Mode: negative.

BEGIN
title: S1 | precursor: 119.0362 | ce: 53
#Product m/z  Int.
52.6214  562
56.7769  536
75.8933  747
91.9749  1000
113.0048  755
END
Best ion formula, uncertain: C5H3N4-. Some main peaks are unassigned, so the spectrum may be mixed. The spectrum may be mixed. tR 15.1 min.

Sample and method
Organism: Rattus norvegicus
Instrument: Thermo Q Exactive Orbitrap
Study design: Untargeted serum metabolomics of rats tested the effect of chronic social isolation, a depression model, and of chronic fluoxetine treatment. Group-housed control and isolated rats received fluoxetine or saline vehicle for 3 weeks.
Sample metadata: material: serum; dose: 15 mg/kg/day; time: 3 weeks treatment; treatment: fluoxetine; health: chronic social isolation (depression model)
Dataset: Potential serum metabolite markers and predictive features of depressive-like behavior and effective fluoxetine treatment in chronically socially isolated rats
